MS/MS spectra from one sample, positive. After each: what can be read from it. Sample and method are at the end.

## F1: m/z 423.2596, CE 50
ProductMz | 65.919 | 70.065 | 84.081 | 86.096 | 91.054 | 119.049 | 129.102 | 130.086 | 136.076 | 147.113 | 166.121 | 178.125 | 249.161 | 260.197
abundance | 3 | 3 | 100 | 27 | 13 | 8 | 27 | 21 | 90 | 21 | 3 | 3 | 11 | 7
label | - | - | C5H10N+ | C5H12N+ | C7H7+ | C8H7O+ | C6H13N2O+ | C6H12NO2+ | C8H10NO+ | C6H15N2O2+ | - | - | - | C12H26N3O3+
ID: [M+H]+ of C21H34N4O5; a weak lead is tyrosylisoleucyllysine, CCC(C)C(NC(=O)C(N)Cc1ccc(O)cc1)C(=O)NC(CCCCN)C(=O)O or something close to it. Confidence 0.53. Retention 583 s.
Possible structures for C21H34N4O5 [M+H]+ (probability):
tyrosylleucyllysine, CC(C)CC(NC(=O)C(N)Cc1ccc(O)cc1)C(=O)NC(CCCCN)C(=O)O (0.18)
tyrosylisoleucyllysine, CCC(C)C(NC(=O)C(N)Cc1ccc(O)cc1)C(=O)NC(CCCCN)C(=O)O (0.04)
something else (0.78)

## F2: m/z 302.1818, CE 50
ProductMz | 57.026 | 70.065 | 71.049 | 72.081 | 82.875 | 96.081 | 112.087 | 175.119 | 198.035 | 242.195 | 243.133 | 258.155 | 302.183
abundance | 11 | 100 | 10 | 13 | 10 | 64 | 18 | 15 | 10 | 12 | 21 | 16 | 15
label | - | C4H8N+ | C4H7O+ | C4H10N+ | - | C6H10N+ | C5H10N3+ | C6H15N4O2+ | - | - | C11H19N2O4+ (CH5N3 lost) | C10H20N5O3+ (C2H4O lost) | C12H24N5O4+ (precursor)
ID: Ion formula probably C12H24N5O4+. Confidence 0.80. Retention 583 s.

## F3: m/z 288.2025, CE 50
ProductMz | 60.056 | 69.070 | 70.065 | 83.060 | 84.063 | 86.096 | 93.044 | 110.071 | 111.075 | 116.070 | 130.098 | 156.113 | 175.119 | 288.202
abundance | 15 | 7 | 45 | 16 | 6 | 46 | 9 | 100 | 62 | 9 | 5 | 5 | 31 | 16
label | - | C5H9+ | C4H8N+ | C4H7N2+ | - | C5H12N+ | C5H5N2+ | C5H8N3+ | - | C5H10NO2+ | C5H12N3O+ | C7H14N3O+ | C6H15N4O2+ | C12H26N5O3+ (precursor)
ID: [M+H]+ of C12H25N5O3; a weak lead is isoleucylarginine, CCC(C)C(N)C(=O)NC(CCCN=C(N)N)C(=O)O or something close to it. Likely class: Carboxylic acids and derivatives. Confidence 0.54. The spectrum may be mixed. Retention 583 s.

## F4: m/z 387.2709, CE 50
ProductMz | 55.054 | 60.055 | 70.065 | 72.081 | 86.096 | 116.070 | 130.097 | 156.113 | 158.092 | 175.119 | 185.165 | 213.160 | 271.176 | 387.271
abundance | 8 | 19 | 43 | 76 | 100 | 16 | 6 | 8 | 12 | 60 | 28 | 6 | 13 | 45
label | C4H7+ | - | C4H8N+ | C4H10N+ | C5H12N+ | C5H10NO2+ | C5H12N3O+ | C7H14N3O+ | C6H12N3O2+ | C6H15N4O2+ | C10H21N2O+ | C11H21N2O2+ | C12H23N4O3+ | C17H35N6O4+ (precursor)
ID: [M+H]+ of C17H34N6O4; a weak lead is VIR, CCC(C)C(NC(=O)C(N)C(C)C)C(=O)NC(CCCN=C(N)N)C(=O)O or something close to it. Likely class: Polypeptides. Confidence 0.52. Retention 584 s.
Possible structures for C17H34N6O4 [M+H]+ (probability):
VIR, CCC(C)C(NC(=O)C(N)C(C)C)C(=O)NC(CCCN=C(N)N)C(=O)O (0.18)
valylleucylarginine, CC(C)CC(NC(=O)C(N)C(C)C)C(=O)NC(CCCN=C(N)N)C(=O)O (0.10)
something else (0.72)

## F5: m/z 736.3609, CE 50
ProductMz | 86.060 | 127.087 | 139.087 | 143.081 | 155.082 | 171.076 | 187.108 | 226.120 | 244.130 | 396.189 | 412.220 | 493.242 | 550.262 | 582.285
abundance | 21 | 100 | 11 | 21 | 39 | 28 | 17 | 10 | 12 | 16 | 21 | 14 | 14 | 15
label | C4H8NO+ | C6H11N2O+ | C7H11N2O+ | C6H11N2O2+ | C7H11N2O2+ | C7H11N2O3+ | C8H15N2O3+ | C12H18O4+• | C11H14N7+ | C18H22N9O2+ | C19H26N9O2+ | - | C24H36N7O8+ | C20H40N9O11+
ID: Likely formula C32H49N9O11 ([M+H]+, ion C32H50N9O11+). Confidence 0.79. Retention 584 s.
Possible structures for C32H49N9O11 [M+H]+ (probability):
CC(NC(=O)C1CCCN1C(=O)CNC(=O)C(C)NC(=O)C1CCCN1C(=O)CNC(=O)C1CC(O)CN1C(=O)C1CCCN1C(=O)CN)C(=O)O (in silico) (0.16)
something else (0.84)

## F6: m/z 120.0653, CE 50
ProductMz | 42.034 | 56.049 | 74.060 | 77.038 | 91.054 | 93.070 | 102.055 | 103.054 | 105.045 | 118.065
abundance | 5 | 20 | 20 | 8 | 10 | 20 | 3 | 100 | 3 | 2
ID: Ion formula C4H10NO3+; adduct and structure open. The spectrum may be mixed. Retention 584 s.

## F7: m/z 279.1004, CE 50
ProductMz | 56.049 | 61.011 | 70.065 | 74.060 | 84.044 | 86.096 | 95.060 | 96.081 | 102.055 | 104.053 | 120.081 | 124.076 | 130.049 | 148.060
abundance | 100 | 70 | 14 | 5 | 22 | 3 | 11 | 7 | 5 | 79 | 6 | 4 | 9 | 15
label | C3H6N+ | C2H5S+ | C4H8N+ | C3H8NO+ | C4H6NO+ | - | C5H7N2+ | C6H10N+ | C4H8NO2+ | C4H10NS+ | C8H10N+ | C7H10NO+ | C5H8NO3+ | C5H10NO4+
ID: [M+H]+ of C10H18N2O5S; a weak lead is Met-Glu, CSCCC(N)C(=O)NC(CCC(=O)O)C(=O)O or something close to it. Confidence 0.61. Retention 585 s.
Possible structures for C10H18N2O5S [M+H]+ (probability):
Met-Glu, CSCCC(N)C(=O)NC(CCC(=O)O)C(=O)O (0.61)
something else (0.39)

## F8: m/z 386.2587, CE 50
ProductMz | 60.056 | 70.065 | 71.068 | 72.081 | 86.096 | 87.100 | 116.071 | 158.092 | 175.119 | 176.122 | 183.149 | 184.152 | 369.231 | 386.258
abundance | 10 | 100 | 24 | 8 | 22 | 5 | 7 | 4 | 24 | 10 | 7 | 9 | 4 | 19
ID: Likely formula C17H32N6O4 ([M+H]+, ion C17H33N6O4+). Likely class: Polypeptides. The selected precursor is its M+1 isotope peak. Confidence 0.93. Retention 585 s.

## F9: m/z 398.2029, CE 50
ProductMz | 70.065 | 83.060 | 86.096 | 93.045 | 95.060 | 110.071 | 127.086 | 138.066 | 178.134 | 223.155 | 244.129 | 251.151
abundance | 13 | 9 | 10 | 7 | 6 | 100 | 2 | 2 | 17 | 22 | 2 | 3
label | C4H8N+ | C4H7N2+ | C5H12N+ | C5H5N2+ | C5H7N2+ | C5H8N3+ | - | - | C10H16N3+ | C11H19N4O+ | - | -
ID: [M+H]+ of C17H27N5O6; a weak lead is CCC(C)C(NC(=O)C(N)Cc1cnc[nH]1)C(=O)NC(CCC(=O)O)C(=O)O or something close to it. Confidence 0.52. Retention 586 s.
Possible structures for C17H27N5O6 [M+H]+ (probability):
CCC(C)C(NC(=O)C(N)Cc1cnc[nH]1)C(=O)NC(CCC(=O)O)C(=O)O (0.40)
CC(C)CC(NC(=O)C(N)Cc1cnc[nH]1)C(=O)NC(CCC(=O)O)C(=O)O (0.08)
something else (0.52)

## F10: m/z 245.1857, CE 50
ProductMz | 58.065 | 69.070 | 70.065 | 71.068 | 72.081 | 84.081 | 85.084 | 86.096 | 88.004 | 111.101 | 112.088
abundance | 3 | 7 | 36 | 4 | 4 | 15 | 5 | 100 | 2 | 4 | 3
label | - | C5H9+ | C4H8N+ | - | C4H10N+ | C5H10N+ | - | C5H12N+ | - | - | -
ID: [M+H]+ of C12H24N2O3; a weak lead is H-Leu-Ile-OH, CCC(C)C(NC(=O)C(N)CC(C)C)C(=O)O or something close to it. Confidence 0.56. Retention 586 s.

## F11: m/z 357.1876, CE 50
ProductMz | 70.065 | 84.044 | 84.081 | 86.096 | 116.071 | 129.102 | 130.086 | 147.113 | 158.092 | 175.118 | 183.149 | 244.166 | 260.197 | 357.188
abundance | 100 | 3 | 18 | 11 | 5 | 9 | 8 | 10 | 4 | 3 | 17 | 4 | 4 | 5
label | C4H8N+ | - | C5H10N+ | C5H12N+ | C5H10NO2+ | C6H13N2O+ | C6H12NO2+ | C6H15N2O2+ | C6H12N3O2+ | - | C10H19N2O+ | C11H22N3O3+ | - | C14H25N6O5+ (precursor)
ID: Ion formula probably C14H25N6O5+. Confidence 0.69. The spectrum may be mixed. Retention 586 s.
Possible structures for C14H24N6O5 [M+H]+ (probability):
PyroGlu-Ala-Arg, CC(NC(=O)C1CCC(=O)N1)C(=O)NC(CCCN=C(N)N)C(=O)O (0.25)
something else (0.75)

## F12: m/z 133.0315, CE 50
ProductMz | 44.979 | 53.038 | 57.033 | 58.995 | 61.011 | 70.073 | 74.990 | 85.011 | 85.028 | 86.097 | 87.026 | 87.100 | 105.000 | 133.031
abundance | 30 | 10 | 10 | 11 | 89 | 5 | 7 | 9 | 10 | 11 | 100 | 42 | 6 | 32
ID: Precursor loses CH2O2 to 87.026. Small ions: 85.028 C4H5O2+, 57.033 C3H5O+, 53.038 C4H5+. Retention 586 s.

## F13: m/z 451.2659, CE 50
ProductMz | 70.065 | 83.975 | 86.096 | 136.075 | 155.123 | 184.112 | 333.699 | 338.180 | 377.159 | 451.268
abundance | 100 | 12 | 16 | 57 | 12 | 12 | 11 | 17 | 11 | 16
label | C4H8N+ | - | C5H12N+ | C8H10NO+ | - | C13H14N+ | - | - | - | C21H35N6O5+ (precursor)
ID: [M+H]+ of C21H34N6O5; a weak lead is Arg-Tyr-Ile, CCC(C)C(NC(=O)C(Cc1ccc(O)cc1)NC(=O)C(N)CCCN=C(N)N)C(=O)O or something close to it. Confidence 0.52. Retention 586 s.

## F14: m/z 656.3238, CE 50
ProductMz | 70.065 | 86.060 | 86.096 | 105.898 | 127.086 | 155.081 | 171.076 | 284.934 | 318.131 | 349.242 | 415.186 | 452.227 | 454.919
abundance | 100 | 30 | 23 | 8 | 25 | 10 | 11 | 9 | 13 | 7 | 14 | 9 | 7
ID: Small ions: 171.076 C7H11N2O3+, 155.081 C7H11N2O2+, 127.086 C6H11N2O+, 86.096 C5H12N+, 86.060 C4H8NO+, 70.065 C4H8N+. Often a marker: 86.096 (leucine or isoleucine immonium), 70.065 (proline immonium); isomers are possible. Retention 586 s.

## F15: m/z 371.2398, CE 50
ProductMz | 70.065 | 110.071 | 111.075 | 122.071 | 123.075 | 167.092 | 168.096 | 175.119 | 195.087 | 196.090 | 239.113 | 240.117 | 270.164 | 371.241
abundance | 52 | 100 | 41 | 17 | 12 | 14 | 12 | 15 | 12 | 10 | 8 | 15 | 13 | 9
label | C4H8N+ | C5H8N3+ | - | C6H8N3+ | - | C7H11N4O+ | - | C6H15N4O2+ | C8H11N4O2+ | - | C10H15N4O3+ | - | - | C16H31N6O4+ (precursor)
ID: [M+H]+ of C16H30N6O4; a weak lead is prolylvalylarginine, CC(C)C(NC(=O)C1CCCN1)C(=O)NC(CCCN=C(N)N)C(=O)O or something close to it. This scan alone may not settle the call. Confidence 0.60. The spectrum may be mixed. Retention 586 s.
Possible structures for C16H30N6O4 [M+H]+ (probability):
prolylvalylarginine, CC(C)C(NC(=O)C1CCCN1)C(=O)NC(CCCN=C(N)N)C(=O)O (0.60)
something else (0.40)

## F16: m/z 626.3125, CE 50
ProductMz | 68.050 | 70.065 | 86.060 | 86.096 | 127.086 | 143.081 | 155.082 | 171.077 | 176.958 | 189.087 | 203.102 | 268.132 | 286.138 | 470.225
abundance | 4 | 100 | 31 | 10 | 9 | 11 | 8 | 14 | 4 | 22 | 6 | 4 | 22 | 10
label | C4H6N+ | C4H8N+ | C4H8NO+ | C5H12N+ | C6H11N2O+ | C6H11N2O2+ | C7H11N2O2+ | C7H11N2O3+ | - | C7H13N2O4+ | C8H15N2O4+ | - | C10H18N6O4+• | -
ID: Likely formula C27H43N7O10 ([M+H]+, ion C27H44N7O10+). Confidence 0.85. Retention 586 s.

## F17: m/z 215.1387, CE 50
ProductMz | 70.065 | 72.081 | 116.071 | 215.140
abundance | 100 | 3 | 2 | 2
label | C4H8N+ | - | - | C10H19N2O3+ (precursor)
ID: [M+H]+ of C10H18N2O3; a weak lead is H-Pro-Val-OH, CC(C)C(NC(=O)C1CCCN1)C(=O)O or something close to it. Confidence 0.55. Retention 587 s.
Possible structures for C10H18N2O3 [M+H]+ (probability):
H-Pro-Val-OH, CC(C)C(NC(=O)C1CCCN1)C(=O)O (0.39)
something else (0.61)

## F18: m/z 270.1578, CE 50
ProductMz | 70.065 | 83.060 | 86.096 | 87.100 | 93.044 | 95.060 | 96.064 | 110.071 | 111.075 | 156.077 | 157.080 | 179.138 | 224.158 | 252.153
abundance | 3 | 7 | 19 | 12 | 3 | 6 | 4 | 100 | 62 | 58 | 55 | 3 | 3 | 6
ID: Small ions: 156.077 C6H10N3O2+, 110.071 C5H8N3+, 95.060 C5H7N2+, 86.096 C5H12N+, 83.060 C4H7N2+. Often a marker: 110.071 (histidine immonium), 86.096 (leucine or isoleucine immonium); isomers are possible. The spectrum may be mixed. Retention 587 s.

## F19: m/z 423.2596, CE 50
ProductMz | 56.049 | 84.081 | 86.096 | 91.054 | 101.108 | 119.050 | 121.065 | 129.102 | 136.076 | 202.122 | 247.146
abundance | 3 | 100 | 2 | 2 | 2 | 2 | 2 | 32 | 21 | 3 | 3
label | - | C5H10N+ | - | - | - | - | - | C6H13N2O+ | C8H10NO+ | - | -
ID: Likely formula C21H34N4O5 ([M+H]+, ion C21H35N4O5+). Likely class: Polypeptides. Confidence 1.00. Retention 588 s.
Possible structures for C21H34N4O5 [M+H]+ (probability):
Lys-Tyr-Leu, CC(C)CC(NC(=O)C(Cc1ccc(O)cc1)NC(=O)C(N)CCCCN)C(=O)O (0.30)
Lys-Tyr-Ile, CCC(C)C(NC(=O)C(Cc1ccc(O)cc1)NC(=O)C(N)CCCCN)C(=O)O (0.14)
something else (0.56)

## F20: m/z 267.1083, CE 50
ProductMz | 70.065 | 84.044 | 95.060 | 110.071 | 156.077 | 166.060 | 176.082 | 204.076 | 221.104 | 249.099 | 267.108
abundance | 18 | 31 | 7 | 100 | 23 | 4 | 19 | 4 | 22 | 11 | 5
label | C4H8N+ | C4H6NO+ | C5H7N2+ | C5H8N3+ | C6H10N3O2+ | - | C9H10N3O+ (C2H5NO3 lost) | - | C10H13N4O2+ (CH2O2 lost) | - | C11H15N4O4+ (precursor)
ID: [M+H]+ of C11H14N4O4; a weak lead is O=C1CCC(C(=O)NC(Cc2cnc[nH]2)C(=O)O)N1 or something close to it. Confidence 0.52. Retention 588 s.
Possible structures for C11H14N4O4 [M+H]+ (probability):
O=C1CCC(C(=O)NC(Cc2cnc[nH]2)C(=O)O)N1 (0.37)
something else (0.63)

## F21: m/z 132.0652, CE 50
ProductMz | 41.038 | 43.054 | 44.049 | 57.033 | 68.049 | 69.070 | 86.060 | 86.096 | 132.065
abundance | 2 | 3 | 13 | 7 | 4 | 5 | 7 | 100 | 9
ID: Ion formula C5H10NO3+; adduct and structure open. Some main peaks are unassigned, so the spectrum may be mixed. The spectrum may be mixed. Retention 589 s.

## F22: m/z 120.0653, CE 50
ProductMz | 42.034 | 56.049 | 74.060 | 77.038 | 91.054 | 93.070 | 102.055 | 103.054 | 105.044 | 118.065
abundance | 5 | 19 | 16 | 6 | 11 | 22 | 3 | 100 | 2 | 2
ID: Ion formula C4H10NO3+; adduct and structure open. The spectrum may be mixed. Retention 589 s.

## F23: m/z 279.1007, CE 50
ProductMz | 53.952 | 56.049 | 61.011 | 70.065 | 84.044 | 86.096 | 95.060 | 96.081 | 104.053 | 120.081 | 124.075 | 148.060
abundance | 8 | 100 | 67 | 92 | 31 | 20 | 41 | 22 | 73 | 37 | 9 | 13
label | - | C3H6N+ | C2H5S+ | C4H8N+ | C4H6NO+ | C5H12N+ | C5H7N2+ | C6H10N+ | C4H10NS+ | C8H10N+ | C7H10NO+ | C5H10NO4+
ID: [M+H]+ of C10H18N2O5S; a weak lead is Met-Glu, CSCCC(N)C(=O)NC(CCC(=O)O)C(=O)O or something close to it. Confidence 0.52. Retention 590 s.
Possible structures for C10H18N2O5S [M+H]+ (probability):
Met-Glu, CSCCC(N)C(=O)NC(CCC(=O)O)C(=O)O (0.52)
something else (0.48)

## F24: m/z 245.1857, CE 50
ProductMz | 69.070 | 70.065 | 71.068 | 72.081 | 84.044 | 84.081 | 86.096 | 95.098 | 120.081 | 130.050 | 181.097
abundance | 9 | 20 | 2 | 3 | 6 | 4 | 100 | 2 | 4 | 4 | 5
label | C5H9+ | C4H8N+ | - | - | C4H6NO+ | - | C5H12N+ | - | - | C5H8NO3+ | -
ID: [M+H]+ of C12H24N2O3; a weak lead is H-Leu-Ile-OH, CCC(C)C(NC(=O)C(N)CC(C)C)C(=O)O or something close to it. Confidence 0.57. Retention 590 s.

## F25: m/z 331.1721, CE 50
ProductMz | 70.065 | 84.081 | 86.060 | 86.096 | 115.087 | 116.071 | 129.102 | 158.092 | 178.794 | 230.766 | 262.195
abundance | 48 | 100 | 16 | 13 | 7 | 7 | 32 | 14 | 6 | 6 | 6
label | C4H8N+ | C5H10N+ | C4H8NO+ | C5H12N+ | C5H11N2O+ | C5H10NO2+ | C6H13N2O+ | C6H12N3O2+ | - | - | -
ID: Likely formula C12H22N6O5 ([M+H]+, ion C12H23N6O5+). This scan alone may not settle the call. Confidence 0.90. Retention 591 s.

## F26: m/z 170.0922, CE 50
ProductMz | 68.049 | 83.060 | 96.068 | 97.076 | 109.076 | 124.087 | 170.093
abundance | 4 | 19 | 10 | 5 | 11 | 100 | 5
label | C4H6N+ | C4H7N2+ (C3H5NO2 lost) | - | C5H9N2+ (C2H3NO2 lost) | C6H9N2+ (CH3NO2 lost) | C6H10N3+ (CH2O2 lost) | C7H12N3O2+ (precursor)
ID: [M+H]+ of C7H11N3O2, probably 1-Methyl-L-histidine, Cn1cnc(CC(N)C(=O)O)c1. Likely class: Carboxylic acids and derivatives. Confidence 0.88. Retention 591 s.
Possible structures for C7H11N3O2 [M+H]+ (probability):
1-Methyl-L-histidine, Cn1cnc(CC(N)C(=O)O)c1 (0.88)
something else (0.12)

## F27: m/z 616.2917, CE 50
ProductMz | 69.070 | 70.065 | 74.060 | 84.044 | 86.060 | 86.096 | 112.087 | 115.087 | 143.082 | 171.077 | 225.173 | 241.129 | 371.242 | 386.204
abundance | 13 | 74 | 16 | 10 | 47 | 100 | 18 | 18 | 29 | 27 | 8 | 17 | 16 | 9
label | C5H9+ | C4H8N+ | C3H8NO+ | C4H6NO+ | C4H8NO+ | C5H12N+ | C5H10N3+ | C5H11N2O+ | C6H11N2O2+ | C7H11N2O3+ | - | C10H17N4O3+ | C20H35O6+ | -
ID: Likely formula C25H41N7O11 ([M+H]+, ion C25H42N7O11+). This scan alone may not settle the call. Confidence 0.90. Retention 591 s.

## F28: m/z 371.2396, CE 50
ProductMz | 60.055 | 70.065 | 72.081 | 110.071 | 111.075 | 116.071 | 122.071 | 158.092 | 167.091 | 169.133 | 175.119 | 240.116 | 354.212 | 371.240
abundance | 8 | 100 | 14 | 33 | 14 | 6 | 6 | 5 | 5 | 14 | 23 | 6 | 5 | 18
label | - | C4H8N+ | C4H10N+ | C5H8N3+ | - | C5H10NO2+ | C6H8N3+ | C6H12N3O2+ | - | C9H17N2O+ | C6H15N4O2+ | - | - | C16H31N6O4+ (precursor)
ID: [M+H]+ of C16H30N6O4; a weak lead is prolylvalylarginine, CC(C)C(NC(=O)C1CCCN1)C(=O)NC(CCCN=C(N)N)C(=O)O or something close to it. Confidence 0.62. Retention 591 s.
Possible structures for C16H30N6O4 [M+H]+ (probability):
prolylvalylarginine, CC(C)C(NC(=O)C1CCCN1)C(=O)NC(CCCN=C(N)N)C(=O)O (0.62)
something else (0.38)

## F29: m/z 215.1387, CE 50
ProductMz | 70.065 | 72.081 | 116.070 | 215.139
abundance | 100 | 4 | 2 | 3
label | C4H8N+ | - | - | C10H19N2O3+ (precursor)
ID: [M+H]+ of C10H18N2O3; a weak lead is H-Pro-Val-OH, CC(C)C(NC(=O)C1CCCN1)C(=O)O or something close to it. Confidence 0.55. Retention 591 s.
Possible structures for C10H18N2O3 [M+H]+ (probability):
H-Pro-Val-OH, CC(C)C(NC(=O)C1CCCN1)C(=O)O (0.39)
something else (0.61)

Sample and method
Sample origin: Escherichia coli
Acquired on: Thermo Orbitrap Exploris 240
Material: culture supernatant
Treatment: untreated growth control
Strain: clinical isolate
Time: 4 h
Study: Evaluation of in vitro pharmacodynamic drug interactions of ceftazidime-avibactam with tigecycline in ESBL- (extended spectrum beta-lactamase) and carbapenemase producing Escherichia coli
